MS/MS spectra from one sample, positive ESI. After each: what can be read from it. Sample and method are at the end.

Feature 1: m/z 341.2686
55.0547   43 [C4H7+] / 57.0704   76 [C4H9+] / 67.0545   38 [C5H7+] / 69.0702   64 [C5H9+] / 71.0859   52 [C5H11+] / 75.0262   22 / 79.0544   16 [C6H7+] / 81.0701   69 [C6H9+] / 83.0856   74 [C6H11+] / 85.1013   25 [C6H13+] / 93.0368   28 / 93.0698   34 [C7H9+] / 95.0855   80 [C7H11+] / 97.0649   13 [C6H9O+] / 97.1011   40 [C7H13+] / 107.0855   29 [C8H11+] / 109.1012   44 [C8H13+] / 111.1170   18 [C8H15+] / 121.1012   64 [C9H13+] / 123.1169   18 [C9H15+] / 133.1008   14 [C10H13+] / 135.1167   40 [C10H15+] / 147.1169   18 [C11H15+] / 149.1325   20 [C11H17+] / 215.1300   15 / 267.1635   13 / 277.2527   15 [C19H33O+ (CH2O2 + H2O lost)] / 285.1733   100 / 286.1768   15 / 303.1838   54 / 305.2468   77 [C20H33O2+ (2 H2O lost)] / 308.1892   24 / 320.2295   71 / 320.7306   28 / 337.2057   25 / 341.2681   21 [C20H37O4+ (precursor)]
Call: Ion formula C20H37O4+; adduct and structure open. Estimated probability 0.99. Observed at 7.0 min.

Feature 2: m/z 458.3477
57.0704   24 [C4H9+] / 59.0497   3 / 69.0702   3 / 71.0859   47 [C5H11+] / 85.1013   29 [C6H13+] / 87.0441   5 [C4H7O2+] / 89.0598   100 / 91.0544   3 / 93.0701   11 [C7H9+] / 113.8382   2 / 121.0648   77 [C8H9O+] / 121.1013   3 / 133.0858   69 / 147.0804   17 [C10H11O+] / 165.0910   53 [C10H13O2+] / 166.0942   3 / 177.1123   7 / 184.8738   3 / 209.1170   15 [C12H17O3+] / 219.2131   2 / 227.1272   5 [C12H19O4+] / 247.2061   20 [C17H27O+] / 291.2310   18 / 315.1800   82 [C16H27O6+] / 370.3805   3 / 387.2847   3 / 441.3195   16 [C25H45O6+ (NH3 lost)]
Call: Tentatively CCCCCCCCCc1ccc(OCCOCCOCCOCCOCCO)cc1 or a related isomer (C25H44O6, [M+NH4]+). Class: Benzene and substituted derivatives. Estimated probability 0.51. Observed at 7.0 min.
Structure candidates for C25H44O6 [M+NH4]+, most likely first: CCCCCCC(C)(C)c1ccc(OCCOCCOCCOCCOCCO)cc1, p=28%; CCCCCCCCCc1ccc(OCCOCCOCCOCCOCCO)cc1, p=14%; none of these, p=58%

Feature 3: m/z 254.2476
55.0547   23 [C4H7+] / 57.0704   35 [C4H9+] / 67.0546   12 [C5H7+] / 69.0702   65 [C5H9+] / 71.0859   20 [C5H11+] / 72.0811   6 [C4H10N+] / 81.0701   30 [C6H9+] / 83.0857   76 [C6H11+] / 85.1013   9 [C6H13+] / 86.0602   10 [C4H8NO+] / 93.0700   14 [C7H9+] / 95.0856   34 [C7H11+] / 97.0649   18 [C6H9O+] / 97.1013   56 [C7H13+] / 100.0758   21 [C5H10NO+] / 107.0856   16 [C8H11+] / 109.1013   19 [C8H13+] / 111.0805   17 [C7H11O+] / 111.1169   17 [C8H15+] / 114.0914   23 [C6H12NO+] / 121.1012   26 [C9H13+] / 123.1168   17 [C9H15+] / 125.0961   13 [C8H13O+] / 125.1325   7 [C9H17+] / 128.1070   12 [C7H14NO+] / 135.1168   33 [C10H15+] / 137.1325   9 [C10H17+] / 139.1120   9 [C9H15O+] / 142.1225   7 [C8H16NO+] / 149.1326   24 / 153.1273   5 [C10H17O+] / 156.1386   5 [C9H18NO+ (C7H14 lost)] / 163.1482   13 / 219.2110   47 [C16H27+ (H2O + NH3 lost)] / 237.2215   33 [C16H29O+ (NH3 lost)] / 254.2478   100 [C16H32NO+ (precursor)]
Call: C16H32NO+; most likely C16H31NO as [M+H]+. No structure assigned. Class: Fatty Acyls. Estimated probability 0.75. Observed at 7.1 min.

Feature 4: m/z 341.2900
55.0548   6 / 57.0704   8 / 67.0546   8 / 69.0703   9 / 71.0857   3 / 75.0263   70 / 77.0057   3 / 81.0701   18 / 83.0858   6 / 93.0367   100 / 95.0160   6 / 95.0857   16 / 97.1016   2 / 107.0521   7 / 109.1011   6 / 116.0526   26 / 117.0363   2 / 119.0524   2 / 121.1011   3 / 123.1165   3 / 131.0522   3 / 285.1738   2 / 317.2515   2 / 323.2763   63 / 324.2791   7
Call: Fragments with one fitting formula: 109.1011 C8H13+, 95.0857 C7H11+, 83.0858 C6H11+, 81.0701 C6H9+, 69.0703 C5H9+, 67.0546 C5H7+, 57.0704 C4H9+, 55.0548 C4H7+. Observed at 7.1 min.

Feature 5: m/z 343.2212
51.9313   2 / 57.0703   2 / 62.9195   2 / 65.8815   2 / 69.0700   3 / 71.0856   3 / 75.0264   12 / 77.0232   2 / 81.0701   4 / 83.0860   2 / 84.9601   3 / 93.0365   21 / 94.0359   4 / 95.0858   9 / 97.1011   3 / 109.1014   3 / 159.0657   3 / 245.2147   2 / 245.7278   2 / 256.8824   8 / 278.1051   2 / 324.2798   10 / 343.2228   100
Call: Fragments with one fitting formula: 109.1014 C8H13+, 97.1011 C7H13+, 95.0858 C7H11+, 83.0860 C6H11+, 81.0701 C6H9+, 77.0232 C2H5O3+, 71.0856 C5H11+, 69.0700 C5H9+, 57.0703 C4H9+. Observed at 7.1 min.

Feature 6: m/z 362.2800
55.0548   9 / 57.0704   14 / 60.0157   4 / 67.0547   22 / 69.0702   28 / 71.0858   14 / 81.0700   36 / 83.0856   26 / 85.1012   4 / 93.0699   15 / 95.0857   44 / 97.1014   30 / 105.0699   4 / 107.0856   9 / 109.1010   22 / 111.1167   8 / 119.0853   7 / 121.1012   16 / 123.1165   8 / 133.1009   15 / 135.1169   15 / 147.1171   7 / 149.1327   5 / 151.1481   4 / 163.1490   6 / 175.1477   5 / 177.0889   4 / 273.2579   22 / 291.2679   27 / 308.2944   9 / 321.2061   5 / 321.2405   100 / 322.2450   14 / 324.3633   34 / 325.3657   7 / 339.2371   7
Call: Fragments with one fitting formula: 149.1327 C11H17+, 147.1171 C11H15+, 135.1169 C10H15+, 133.1009 C10H13+, 123.1165 C9H15+, 121.1012 C9H13+, 119.0853 C9H11+, 111.1167 C8H15+, 109.1010 C8H13+, 107.0856 C8H11+, 97.1014 C7H13+, 95.0857 C7H11+, 93.0699 C7H9+, 83.0856 C6H11+, 81.0700 C6H9+, 71.0858 C5H11+, 69.0702 C5H9+, 67.0547 C5H7+, 57.0704 C4H9+, 55.0548 C4H7+. Candidate ion formulas, none certain: C21H36N3O2+, score 0.46. Observed at 7.1 min.

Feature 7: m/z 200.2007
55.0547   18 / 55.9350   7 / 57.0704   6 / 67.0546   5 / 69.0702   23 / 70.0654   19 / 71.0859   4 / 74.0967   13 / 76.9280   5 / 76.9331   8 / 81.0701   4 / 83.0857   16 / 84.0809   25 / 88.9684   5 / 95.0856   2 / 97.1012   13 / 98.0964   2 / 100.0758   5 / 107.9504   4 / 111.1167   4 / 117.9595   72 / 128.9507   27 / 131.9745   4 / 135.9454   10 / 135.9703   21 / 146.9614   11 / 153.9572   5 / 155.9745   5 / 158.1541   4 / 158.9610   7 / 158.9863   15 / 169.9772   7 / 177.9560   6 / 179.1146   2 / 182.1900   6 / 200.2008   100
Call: Best ion formula, uncertain: C12H26NO+. Observed at 7.1 min.

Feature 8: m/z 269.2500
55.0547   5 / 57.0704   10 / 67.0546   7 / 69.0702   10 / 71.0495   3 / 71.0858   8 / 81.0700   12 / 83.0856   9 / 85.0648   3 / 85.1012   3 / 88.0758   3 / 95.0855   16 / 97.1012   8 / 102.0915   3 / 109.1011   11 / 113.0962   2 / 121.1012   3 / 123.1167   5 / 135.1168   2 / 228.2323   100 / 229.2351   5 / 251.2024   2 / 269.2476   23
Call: Best ion formula, uncertain: C17H33O2+. Some main peaks are unassigned, so the spectrum may be mixed. Observed at 7.1 min.

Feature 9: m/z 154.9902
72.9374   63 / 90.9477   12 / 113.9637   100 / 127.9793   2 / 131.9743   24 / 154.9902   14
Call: Likely inorganic or metal-containing ion. Estimated probability 0.80. Observed at 7.0 min.

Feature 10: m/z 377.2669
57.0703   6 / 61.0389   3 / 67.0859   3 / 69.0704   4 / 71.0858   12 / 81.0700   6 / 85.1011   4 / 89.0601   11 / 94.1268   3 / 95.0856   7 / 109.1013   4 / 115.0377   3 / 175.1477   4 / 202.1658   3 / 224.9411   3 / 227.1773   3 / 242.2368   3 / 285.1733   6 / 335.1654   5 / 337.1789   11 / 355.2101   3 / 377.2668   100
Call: Fragments with one fitting formula: 109.1013 C8H13+, 95.0856 C7H11+, 89.0601 C4H9O2+, 85.1011 C6H13+, 81.0700 C6H9+, 71.0858 C5H11+, 69.0704 C5H9+, 57.0703 C4H9+. Commonly read as 89.0601 (polyethylene glycol unit), though other structures fit. Observed at 7.0 min.

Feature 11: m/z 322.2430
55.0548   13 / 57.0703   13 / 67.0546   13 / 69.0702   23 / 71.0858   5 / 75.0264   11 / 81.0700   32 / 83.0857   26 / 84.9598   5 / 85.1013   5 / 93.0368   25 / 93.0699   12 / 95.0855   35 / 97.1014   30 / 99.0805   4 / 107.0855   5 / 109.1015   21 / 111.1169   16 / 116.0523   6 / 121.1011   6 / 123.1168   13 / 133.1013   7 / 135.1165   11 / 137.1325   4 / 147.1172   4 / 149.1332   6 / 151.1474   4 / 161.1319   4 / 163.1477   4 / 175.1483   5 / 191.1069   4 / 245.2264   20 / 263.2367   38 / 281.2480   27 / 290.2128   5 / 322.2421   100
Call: Fragments with one fitting formula: 121.1011 C9H13+, 111.1169 C8H15+, 109.1015 C8H13+, 107.0855 C8H11+, 99.0805 C6H11O+, 97.1014 C7H13+, 95.0855 C7H11+, 93.0699 C7H9+, 85.1013 C6H13+, 83.0857 C6H11+, 81.0700 C6H9+, 71.0858 C5H11+, 69.0702 C5H9+, 67.0546 C5H7+, 57.0703 C4H9+, 55.0548 C4H7+. Observed at 7.1 min.

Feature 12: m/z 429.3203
55.0547   25 [C4H7+] / 57.0339   8 [C3H5O+] / 57.0702   14 [C4H9+] / 61.0287   7 [C2H5O2+] / 67.0545   38 [C5H7+] / 69.0339   100 [C4H5O+] / 69.0702   40 [C5H9+] / 73.0287   7 [C3H5O2+] / 81.0337   15 [C5H5O+] / 81.0701   38 [C6H9+] / 81.9324   6 / 83.0490   45 [C5H7O+] / 83.0858   34 [C6H11+] / 85.0286   56 [C4H5O2+] / 87.0443   11 [C4H7O2+] / 93.0701   6 [C7H9+] / 95.0855   40 [C7H11+] / 97.1012   27 [C7H13+] / 99.0441   16 [C5H7O2+] / 109.1014   33 [C8H13+] / 111.0440   40 [C6H7O2+] / 111.1171   7 [C8H15+] / 121.1012   33 [C9H13+] / 129.0545   97 [C6H9O3+] / 135.1170   47 [C10H15+] / 143.1186   6 / 147.0654   12 [C6H11O4+] / 149.1324   9 [C11H17+] / 217.0525   7 / 265.2534   9 [C18H33O+] / 285.1757   8 / 353.1773   43 / 371.1877   44 / 394.2041   24 / 401.3474   8 / 411.3087   8
Call: Tentatively Sorbitan monooleate, CCCCCCCCC=CCCCCCCCC(=O)OCC(O)C1OCC(O)C1O or a related isomer (C24H44O6, [M+H]+). Class: Fatty Acyls. Estimated probability 0.52. Observed at 7.1 min.
Structure candidates for C24H44O6 [M+H]+, most likely first: Sorbitan monooleate, CCCCCCCCC=CCCCCCCCC(=O)OCC(O)C1OCC(O)C1O, p=48%; CCCCCCCCC=CCCCCCCCC(=O)OC(CO)C1OCC(O)C1O, p=5%; none of these, p=47%

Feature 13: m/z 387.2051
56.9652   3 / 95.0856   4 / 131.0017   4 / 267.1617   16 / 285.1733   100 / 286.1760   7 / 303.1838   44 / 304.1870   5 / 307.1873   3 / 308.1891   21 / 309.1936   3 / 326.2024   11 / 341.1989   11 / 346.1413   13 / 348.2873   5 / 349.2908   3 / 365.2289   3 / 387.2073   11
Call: Mass differences fit CH2O2 to 341.1989. Candidate ion formulas, none certain: C17H31N4O4S+, score 0.09. Observed at 7.0 min.

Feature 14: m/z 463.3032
50.9698   2 / 51.0354   2 / 56.9779   2 / 67.0546   2 [C5H7+] / 71.0860   4 [C5H11+] / 81.0701   10 [C6H9+] / 83.0494   3 [C5H7O+] / 89.0599   6 / 95.0854   5 [C7H11+] / 97.1013   3 [C7H13+] / 101.0091   3 / 105.0705   3 [C8H9+] / 109.1010   3 [C8H13+] / 120.0446   3 / 129.0546   2 [C6H9O3+] / 177.1141   3 / 365.9742   3 / 463.3019   100 [C25H44NaO6+ (precursor)]
Call: C25H44NaO6+; most likely C25H44O6 as [M+Na]+. No structure assigned. This ion alone may not settle the call. Estimated probability 0.86. Observed at 7.0 min.

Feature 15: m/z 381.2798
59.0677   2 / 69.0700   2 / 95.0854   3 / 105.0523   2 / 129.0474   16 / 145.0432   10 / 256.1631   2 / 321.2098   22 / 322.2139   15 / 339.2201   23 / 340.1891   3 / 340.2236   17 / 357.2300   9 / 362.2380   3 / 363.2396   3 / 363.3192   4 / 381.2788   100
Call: Fragments with one fitting formula: 95.0854 C7H11+, 69.0700 C5H9+. Observed at 7.1 min.

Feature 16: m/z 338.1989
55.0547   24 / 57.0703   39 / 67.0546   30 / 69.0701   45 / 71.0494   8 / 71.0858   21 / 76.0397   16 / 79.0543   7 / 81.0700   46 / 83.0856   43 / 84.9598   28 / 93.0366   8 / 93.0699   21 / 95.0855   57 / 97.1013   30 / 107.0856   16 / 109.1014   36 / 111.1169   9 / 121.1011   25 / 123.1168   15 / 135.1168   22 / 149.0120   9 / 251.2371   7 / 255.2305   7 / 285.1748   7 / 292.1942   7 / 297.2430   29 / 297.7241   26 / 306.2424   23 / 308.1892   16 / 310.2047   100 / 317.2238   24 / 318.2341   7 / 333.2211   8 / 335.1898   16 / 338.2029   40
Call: Mass differences fit CO to 310.2047, CH2O to 308.1892. Candidate ion formulas, none certain: C15H32NO5S+, score 0.80. The first would be C15H31NO5S as [M+H]+. Under C15H32NO5S+: fragments: 310.2047 C14H32NO4S+, 308.1892 C14H30NO4S+, 292.1942 C14H30NO3S+, 135.1168 C10H15+, 123.1168 C9H15+, 121.1011 C9H13+, 111.1169 C8H15+, 109.1014 C8H13+, 107.0856 C8H11+, 97.1013 C7H13+, 95.0855 C7H11+, 93.0699 C7H9+, 93.0366 C3H9OS+, 83.0856 C6H11+, 81.0700 C6H9+, 79.0543 C6H7+, 76.0397 C2H6NO2+, 71.0858 C5H11+, 71.0494 C4H7O+, 69.0701 C5H9+, 67.0546 C5H7+, 57.0703 C4H9+, 55.0547 C4H7+. Observed at 7.1 min.

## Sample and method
Sample origin: Mus musculus
Instrument: Q Exactive
Treatment: sleep deprivation
Material: serum
Method: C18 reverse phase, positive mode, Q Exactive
Strain: C57BL/6N
Extract: methanol-water (4:1)
Dataset: ONR Primary - plasma
MassIVE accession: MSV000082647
